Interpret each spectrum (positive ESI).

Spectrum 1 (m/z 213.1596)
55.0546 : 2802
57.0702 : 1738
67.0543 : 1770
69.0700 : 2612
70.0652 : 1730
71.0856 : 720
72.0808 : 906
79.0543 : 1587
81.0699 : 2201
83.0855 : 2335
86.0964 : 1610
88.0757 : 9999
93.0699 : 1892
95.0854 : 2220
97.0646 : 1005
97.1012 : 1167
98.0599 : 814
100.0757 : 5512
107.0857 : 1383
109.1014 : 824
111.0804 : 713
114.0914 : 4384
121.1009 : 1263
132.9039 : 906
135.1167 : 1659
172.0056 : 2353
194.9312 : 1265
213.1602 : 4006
Best ion formula, uncertain: C11H21N2O2+. This scan alone may not settle the call. RT 39 s.
Assigned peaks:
m/z 55.0546 C4H7+ (loss of C7H14N2O2)
m/z 57.0702 C4H9+ (loss of C7H12N2O2)
m/z 67.0543 C5H7+ (loss of C6H14N2O2)
m/z 69.0700 C5H9+ (loss of C6H12N2O2)
m/z 70.0652 C4H8N+ (loss of C7H13NO2)
m/z 71.0856 C5H11+ (loss of C6H10N2O2)
m/z 72.0808 C4H10N+ (loss of C7H11NO2)
m/z 79.0543 C6H7+ (loss of C5H14N2O2)
m/z 81.0699 C6H9+ (loss of C5H12N2O2)
m/z 83.0855 C6H11+ (loss of C5H10N2O2)
m/z 86.0964 C5H12N+ (loss of C6H9NO2)
m/z 88.0757 C4H10NO+ (loss of C7H11NO)
m/z 93.0699 C7H9+ (loss of C4H12N2O2)
m/z 95.0854 C7H11+ (loss of C4H10N2O2)
m/z 97.0646 C6H9O+ (loss of C5H12N2O)
m/z 97.1012 C7H13+ (loss of C4H8N2O2)
m/z 98.0599 C5H8NO+ (loss of C6H13NO)
m/z 100.0757 C5H10NO+ (loss of C6H11NO)
m/z 107.0857 C8H11+ (loss of C3H10N2O2)
m/z 109.1014 C8H13+ (loss of C3H8N2O2)
m/z 111.0804 C7H11O+ (loss of C4H10N2O)
m/z 114.0914 C6H12NO+ (loss of C5H9NO)
m/z 121.1009 C9H13+ (loss of C2H8N2O2)
m/z 135.1167 C10H15+ (loss of CH6N2O2)
m/z 213.1602 C11H21N2O2+ precursor

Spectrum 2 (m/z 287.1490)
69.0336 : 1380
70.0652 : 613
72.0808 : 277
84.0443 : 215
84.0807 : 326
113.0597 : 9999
C14H23O6+; most likely C14H22O6 as [M+H]+. No structure assigned. Class: Carboxylic acids and derivatives. RT 38 s.
Assigned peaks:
m/z 69.0336 C4H5O+
m/z 113.0597 C6H9O2+ (loss of C8H14O4)
Structure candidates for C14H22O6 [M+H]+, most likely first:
C=C(C)C(=O)OCCOCCOCCOC(=O)C(=C)C, p=0.57
none of these, p=0.43

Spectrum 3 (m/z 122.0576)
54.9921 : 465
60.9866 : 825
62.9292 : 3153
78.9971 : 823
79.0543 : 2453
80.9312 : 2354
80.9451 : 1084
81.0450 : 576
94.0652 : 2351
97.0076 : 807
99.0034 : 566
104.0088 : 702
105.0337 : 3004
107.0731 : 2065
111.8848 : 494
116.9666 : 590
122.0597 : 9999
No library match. No formula scored well. Fragments with one fitting formula: 81.0450 C4H5N2+. RT 39 s.

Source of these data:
Instrument: Q Exactive
Preparation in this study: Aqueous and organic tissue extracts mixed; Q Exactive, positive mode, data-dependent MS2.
Sample: method: Q Exactive, positive mode, ddMS2; run type: pooled QC
Data set: Mice GIMap Oesophagus Positive
